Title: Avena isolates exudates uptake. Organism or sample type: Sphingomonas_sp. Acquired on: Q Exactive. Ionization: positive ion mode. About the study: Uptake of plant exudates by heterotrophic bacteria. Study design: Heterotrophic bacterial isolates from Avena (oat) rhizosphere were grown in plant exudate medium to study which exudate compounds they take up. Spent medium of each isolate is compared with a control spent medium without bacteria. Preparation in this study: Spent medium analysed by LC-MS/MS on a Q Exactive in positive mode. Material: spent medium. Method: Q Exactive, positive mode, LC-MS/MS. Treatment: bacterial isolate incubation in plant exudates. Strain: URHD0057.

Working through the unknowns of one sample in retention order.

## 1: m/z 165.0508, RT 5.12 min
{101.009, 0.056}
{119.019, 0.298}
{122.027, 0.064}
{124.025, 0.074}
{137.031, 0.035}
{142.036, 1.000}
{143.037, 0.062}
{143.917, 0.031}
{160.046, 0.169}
Reads as magnesium adduct ion (MgC6H9N2O2+).

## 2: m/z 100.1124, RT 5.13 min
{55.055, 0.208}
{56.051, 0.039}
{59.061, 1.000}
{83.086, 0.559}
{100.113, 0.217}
By mass alone: 83.086 C6H11+.

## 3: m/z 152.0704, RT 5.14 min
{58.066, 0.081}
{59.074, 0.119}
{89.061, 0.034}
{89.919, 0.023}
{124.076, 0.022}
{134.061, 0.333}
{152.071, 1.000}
By mass alone: 124.076 C7H10NO+, 89.061 C4H9O2+.

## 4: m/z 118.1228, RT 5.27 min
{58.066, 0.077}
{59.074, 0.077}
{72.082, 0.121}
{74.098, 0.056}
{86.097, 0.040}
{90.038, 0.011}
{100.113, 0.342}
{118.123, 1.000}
By mass alone: 100.113 C6H14N+, 86.097 C5H12N+.

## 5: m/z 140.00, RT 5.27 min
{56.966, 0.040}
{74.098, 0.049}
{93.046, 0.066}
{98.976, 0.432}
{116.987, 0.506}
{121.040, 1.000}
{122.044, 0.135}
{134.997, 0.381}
Reads as inorganic or metal-containing ion. This scan alone may not settle the call.

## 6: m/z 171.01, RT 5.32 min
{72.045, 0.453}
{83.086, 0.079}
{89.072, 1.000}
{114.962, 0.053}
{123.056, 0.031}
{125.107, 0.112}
No confident match or formula.

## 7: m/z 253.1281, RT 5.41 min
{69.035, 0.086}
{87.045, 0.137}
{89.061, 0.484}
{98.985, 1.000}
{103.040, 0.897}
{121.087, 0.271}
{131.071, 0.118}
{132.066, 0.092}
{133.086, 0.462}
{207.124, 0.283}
By mass alone: 133.086 C6H13O3+, 132.066 C5H10NO3+, 131.071 C6H11O3+, 121.087 C5H13O3+, 103.040 C4H7O3+, 89.061 C4H9O2+, 87.045 C4H7O2+. Commonly read as 133.086 (polyethylene glycol unit), 89.061 (polyethylene glycol unit), though other structures fit.

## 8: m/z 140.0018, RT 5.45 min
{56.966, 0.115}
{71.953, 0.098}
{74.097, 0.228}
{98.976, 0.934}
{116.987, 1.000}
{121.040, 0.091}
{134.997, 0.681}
Reads as inorganic or metal-containing ion.

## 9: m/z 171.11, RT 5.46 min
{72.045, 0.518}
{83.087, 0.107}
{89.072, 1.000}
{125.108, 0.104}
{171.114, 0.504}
By mass alone: 89.072 C3H9N2O+.

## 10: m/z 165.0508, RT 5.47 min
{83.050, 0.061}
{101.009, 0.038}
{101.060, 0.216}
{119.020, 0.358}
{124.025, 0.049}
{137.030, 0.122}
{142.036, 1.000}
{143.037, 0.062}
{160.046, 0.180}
Reads as magnesium adduct ion (MgC6H9N2O2+).

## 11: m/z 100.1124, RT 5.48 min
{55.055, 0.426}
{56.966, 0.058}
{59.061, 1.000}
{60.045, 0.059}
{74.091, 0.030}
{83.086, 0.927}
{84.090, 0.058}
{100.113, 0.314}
By mass alone: 83.086 C6H11+.

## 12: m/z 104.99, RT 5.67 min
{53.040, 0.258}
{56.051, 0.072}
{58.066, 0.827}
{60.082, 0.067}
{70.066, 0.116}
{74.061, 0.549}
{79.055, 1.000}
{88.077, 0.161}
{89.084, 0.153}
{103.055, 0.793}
Unknown.

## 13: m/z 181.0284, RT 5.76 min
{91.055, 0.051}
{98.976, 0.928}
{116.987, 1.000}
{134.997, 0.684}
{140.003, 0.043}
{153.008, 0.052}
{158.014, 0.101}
Reads as calcium adduct ion (CaC6H9N2O2+).

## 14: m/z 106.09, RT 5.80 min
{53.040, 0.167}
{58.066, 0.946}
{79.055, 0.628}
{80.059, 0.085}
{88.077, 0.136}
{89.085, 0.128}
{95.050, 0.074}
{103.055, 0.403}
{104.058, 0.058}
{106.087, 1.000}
No confident match or formula.

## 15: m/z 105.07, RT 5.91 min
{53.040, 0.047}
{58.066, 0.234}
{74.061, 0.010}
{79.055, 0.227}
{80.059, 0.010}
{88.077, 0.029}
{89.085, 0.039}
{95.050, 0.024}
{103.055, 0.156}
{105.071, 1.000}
By mass alone: 103.055 C8H7+, 79.055 C6H7+.

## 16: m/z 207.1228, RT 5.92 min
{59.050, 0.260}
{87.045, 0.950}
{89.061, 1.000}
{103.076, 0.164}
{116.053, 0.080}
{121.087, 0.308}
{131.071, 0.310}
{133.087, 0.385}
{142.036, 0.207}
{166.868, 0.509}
By mass alone: 133.087 C6H13O3+, 131.071 C6H11O3+, 121.087 C5H13O3+, 103.076 C5H11O2+, 89.061 C4H9O2+, 87.045 C4H7O2+. Commonly read as 133.087 (polyethylene glycol unit), 89.061 (polyethylene glycol unit), though other structures fit.

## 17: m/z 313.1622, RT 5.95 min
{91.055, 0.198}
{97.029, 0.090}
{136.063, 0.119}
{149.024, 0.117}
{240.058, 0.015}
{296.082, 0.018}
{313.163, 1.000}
By mass alone: 97.029 C5H5O2+, 91.055 C7H7+. Commonly read as 91.055 (benzyl or tropylium), though other structures fit.

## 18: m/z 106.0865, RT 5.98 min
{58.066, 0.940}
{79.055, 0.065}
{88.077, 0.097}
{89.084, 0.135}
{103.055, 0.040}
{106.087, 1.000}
By mass alone: 88.077 C4H10NO+.

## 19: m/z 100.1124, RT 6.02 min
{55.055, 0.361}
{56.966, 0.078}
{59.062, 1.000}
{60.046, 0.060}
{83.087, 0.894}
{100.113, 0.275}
By mass alone: 83.087 C6H11+.

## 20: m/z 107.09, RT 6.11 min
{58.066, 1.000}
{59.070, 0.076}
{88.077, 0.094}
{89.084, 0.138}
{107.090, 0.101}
C4H12NO2+; most likely C4H11NO2 as [M+H]+. No structure assigned. The selected precursor is its M+1 isotope peak.

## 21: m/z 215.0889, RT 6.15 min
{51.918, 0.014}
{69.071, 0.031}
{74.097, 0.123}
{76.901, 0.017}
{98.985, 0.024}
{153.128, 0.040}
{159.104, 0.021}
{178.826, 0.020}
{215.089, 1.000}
By mass alone: 69.071 C5H9+.

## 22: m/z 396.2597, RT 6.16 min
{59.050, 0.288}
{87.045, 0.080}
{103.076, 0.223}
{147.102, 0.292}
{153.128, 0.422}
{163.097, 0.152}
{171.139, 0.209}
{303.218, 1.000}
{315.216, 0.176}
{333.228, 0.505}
By mass alone: 171.139 C10H19O2+, 103.076 C5H11O2+, 87.045 C4H7O2+.

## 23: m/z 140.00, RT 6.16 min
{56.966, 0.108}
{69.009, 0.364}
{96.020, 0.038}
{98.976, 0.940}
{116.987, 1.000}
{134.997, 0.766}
Reads as inorganic or metal-containing ion.

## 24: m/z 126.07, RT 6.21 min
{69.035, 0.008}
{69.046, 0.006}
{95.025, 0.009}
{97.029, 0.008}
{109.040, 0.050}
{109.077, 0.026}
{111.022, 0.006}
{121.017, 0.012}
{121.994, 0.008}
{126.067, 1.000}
By mass alone: 97.029 C5H5O2+.

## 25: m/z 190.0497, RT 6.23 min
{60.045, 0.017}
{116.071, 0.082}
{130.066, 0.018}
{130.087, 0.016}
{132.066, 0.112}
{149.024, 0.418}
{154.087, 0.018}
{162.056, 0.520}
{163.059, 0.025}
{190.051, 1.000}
By mass alone: 116.071 C5H10NO2+.

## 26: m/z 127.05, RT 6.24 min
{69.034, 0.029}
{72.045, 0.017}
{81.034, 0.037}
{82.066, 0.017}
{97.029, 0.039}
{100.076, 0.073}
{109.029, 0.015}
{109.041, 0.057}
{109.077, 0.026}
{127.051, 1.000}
By mass alone: 109.041 C5H5N2O+, 97.029 C5H5O2+, 81.034 C5H5O+, 72.045 C3H6NO+, 69.034 C4H5O+.

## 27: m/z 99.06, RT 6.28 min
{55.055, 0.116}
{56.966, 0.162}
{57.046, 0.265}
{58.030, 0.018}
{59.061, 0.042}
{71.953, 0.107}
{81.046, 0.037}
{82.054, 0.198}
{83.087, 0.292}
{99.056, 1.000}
No annotation.

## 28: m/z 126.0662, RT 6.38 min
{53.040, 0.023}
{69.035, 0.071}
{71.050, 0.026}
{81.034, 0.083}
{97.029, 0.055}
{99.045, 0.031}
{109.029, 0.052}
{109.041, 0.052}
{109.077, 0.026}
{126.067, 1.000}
By mass alone: 109.041 C5H5N2O+, 81.034 C5H5O+.

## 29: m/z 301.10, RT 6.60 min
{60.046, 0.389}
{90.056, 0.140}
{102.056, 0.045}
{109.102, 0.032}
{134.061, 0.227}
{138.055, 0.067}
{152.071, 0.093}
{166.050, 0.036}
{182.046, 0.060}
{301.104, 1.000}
By mass alone: 138.055 C7H8NO2+, 109.102 C8H13+, 102.056 C4H8NO2+, 90.056 C3H8NO2+.

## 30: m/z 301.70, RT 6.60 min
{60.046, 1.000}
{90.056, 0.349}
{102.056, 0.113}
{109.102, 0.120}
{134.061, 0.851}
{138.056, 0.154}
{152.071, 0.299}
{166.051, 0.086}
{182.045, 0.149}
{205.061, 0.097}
By mass alone: 90.056 C3H8NO2+.

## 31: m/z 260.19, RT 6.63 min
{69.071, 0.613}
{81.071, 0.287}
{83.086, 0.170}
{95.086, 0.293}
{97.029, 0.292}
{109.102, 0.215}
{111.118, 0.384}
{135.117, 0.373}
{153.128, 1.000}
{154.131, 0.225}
By mass alone: 111.118 C8H15+, 109.102 C8H13+, 95.086 C7H11+, 83.086 C6H11+, 81.071 C6H9+.

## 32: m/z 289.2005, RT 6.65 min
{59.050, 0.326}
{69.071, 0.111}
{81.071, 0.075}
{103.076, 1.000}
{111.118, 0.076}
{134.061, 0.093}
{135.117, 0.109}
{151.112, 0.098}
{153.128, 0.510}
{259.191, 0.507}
By mass alone: 153.128 C10H17O+, 135.117 C10H15+, 111.118 C8H15+, 103.076 C5H11O2+, 81.071 C6H9+.

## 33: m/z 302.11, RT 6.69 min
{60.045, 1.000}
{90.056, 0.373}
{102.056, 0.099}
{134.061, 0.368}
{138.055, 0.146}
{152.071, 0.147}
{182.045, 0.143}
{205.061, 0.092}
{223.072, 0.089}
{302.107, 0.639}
By mass alone: 152.071 C8H10NO2+, 138.055 C7H8NO2+, 102.056 C4H8NO2+, 90.056 C3H8NO2+.

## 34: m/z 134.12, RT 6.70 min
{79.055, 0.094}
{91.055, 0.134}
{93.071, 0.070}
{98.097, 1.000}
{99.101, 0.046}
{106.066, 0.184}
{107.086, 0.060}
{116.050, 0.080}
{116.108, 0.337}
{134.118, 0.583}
By mass alone: 116.108 C6H14NO+.
